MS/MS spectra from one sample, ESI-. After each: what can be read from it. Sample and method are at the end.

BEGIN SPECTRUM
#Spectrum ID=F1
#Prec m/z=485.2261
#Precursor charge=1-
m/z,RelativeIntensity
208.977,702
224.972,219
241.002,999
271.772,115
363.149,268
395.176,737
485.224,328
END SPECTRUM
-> Ranked ion formulas (unconfirmed): C24H38ClN2O4S- 0.14. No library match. Eluted at 904 s. Collision energy 40.

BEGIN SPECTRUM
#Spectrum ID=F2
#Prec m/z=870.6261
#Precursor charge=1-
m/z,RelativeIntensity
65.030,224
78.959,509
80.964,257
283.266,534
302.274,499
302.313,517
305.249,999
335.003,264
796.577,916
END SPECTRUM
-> Likely formula C46H86NO8P ([M+CH3COO]-, ion C48H89NO10P-). Eluted at 913 s. Collision energy 40.

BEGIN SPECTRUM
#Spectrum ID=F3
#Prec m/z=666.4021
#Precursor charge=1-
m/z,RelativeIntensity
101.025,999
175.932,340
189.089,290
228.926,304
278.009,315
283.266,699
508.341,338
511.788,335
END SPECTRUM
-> Tentative composition C32H61NO11P-. Another ion of the same compound would help confirm this. Eluted at 914 s. Collision energy 40.
Fragment ions: 101.025 C4H5O3-; 283.266 C18H35O2-; 508.341 C29H48O7-•

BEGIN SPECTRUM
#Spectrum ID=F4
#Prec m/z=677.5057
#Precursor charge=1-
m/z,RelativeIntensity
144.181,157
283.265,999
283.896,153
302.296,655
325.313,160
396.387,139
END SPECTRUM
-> Ranked ion formulas (unconfirmed): C46H65N2O2- 0.08. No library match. Eluted at 922 s. Collision energy 40.

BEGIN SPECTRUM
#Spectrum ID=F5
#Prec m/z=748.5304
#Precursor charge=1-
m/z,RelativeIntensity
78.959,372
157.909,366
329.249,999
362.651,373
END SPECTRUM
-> Probably PE O-38:6, C43H76NO7P, as [M-H]-. Eluted at 933 s. Collision energy 40.
Fragment ions: 78.959 O3P-; 329.249 C22H33O2-

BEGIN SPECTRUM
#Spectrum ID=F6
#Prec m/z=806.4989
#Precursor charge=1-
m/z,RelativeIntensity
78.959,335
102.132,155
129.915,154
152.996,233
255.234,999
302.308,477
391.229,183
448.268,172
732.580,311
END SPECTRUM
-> Probably PS 38:6, C44H74NO10P, as [M-H]-. Eluted at 936 s. Collision energy 40.
Fragment ions: 78.959 O3P-; 152.996 C3H6O5P-; 255.234 C16H31O2-; 302.308 C18H40NO2-; 391.229 C26H31O3-; 448.268 C18H43NO9P-

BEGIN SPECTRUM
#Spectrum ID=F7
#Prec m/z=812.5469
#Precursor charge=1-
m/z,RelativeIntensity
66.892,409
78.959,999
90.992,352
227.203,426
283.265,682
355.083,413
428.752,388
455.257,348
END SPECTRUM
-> Tentative composition C44H79NO10P-. Likely class: Glycerophospholipids. Eluted at 936 s. Collision energy 40.
Fragment ions: 78.959 O3P-; 227.203 C14H27O2-; 283.265 C18H35O2-; 355.083 C19H15O7-

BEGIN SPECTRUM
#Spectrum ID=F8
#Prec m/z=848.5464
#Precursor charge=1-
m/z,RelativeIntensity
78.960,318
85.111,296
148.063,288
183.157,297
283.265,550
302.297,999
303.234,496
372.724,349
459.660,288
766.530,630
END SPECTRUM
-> Tentative composition C47H79NO10P-. Eluted at 944 s. Collision energy 40.

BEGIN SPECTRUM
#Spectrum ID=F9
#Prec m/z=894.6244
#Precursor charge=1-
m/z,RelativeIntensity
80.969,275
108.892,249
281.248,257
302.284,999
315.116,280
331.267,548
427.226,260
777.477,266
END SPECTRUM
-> Tentative composition C50H89NO10P-. Eluted at 979 s. Collision energy 40.
Fragment ions: 315.116 C18H20O3P-; 427.226 C22H36O6P-

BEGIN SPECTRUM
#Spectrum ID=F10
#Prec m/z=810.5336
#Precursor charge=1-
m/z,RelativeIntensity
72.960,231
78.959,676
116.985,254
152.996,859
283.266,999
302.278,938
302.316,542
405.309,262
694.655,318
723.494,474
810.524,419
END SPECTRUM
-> Tentative composition C44H77NO10P-. Eluted at 989 s. Collision energy 40.

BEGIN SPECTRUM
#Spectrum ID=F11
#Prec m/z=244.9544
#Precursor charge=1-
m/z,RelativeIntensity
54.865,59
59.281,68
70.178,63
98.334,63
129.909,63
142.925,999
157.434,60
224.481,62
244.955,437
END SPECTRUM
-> Reads as inorganic or metal-containing ion. This scan alone may not settle the call. Eluted at 997 s. Collision energy 40.

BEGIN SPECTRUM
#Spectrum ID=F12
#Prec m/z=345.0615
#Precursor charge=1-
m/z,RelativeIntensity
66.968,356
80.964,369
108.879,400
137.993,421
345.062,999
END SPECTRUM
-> Reads as inorganic or metal-containing ion. Eluted at 1014 s. Collision energy 40.

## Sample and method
Sample origin: Mus musculus
Acquired on: Thermo Q Exactive HF hybrid Orbitrap
Preparation in this study: Cortex ground in liquid nitrogen, extracted with 80% methanol, diluted to 53% methanol, centrifuged. Reversed-phase UHPLC (Hypersil GOLD aQ) on Q Exactive HF, positive and negative modes; Compound Discoverer 3.1.
Sample: strain: C57 (wild-type control for Shank3b); genotype: wild type; material: anterior cingulate cortex; treatment: WT; sample source: Anterior Cingulate Cortex
Study: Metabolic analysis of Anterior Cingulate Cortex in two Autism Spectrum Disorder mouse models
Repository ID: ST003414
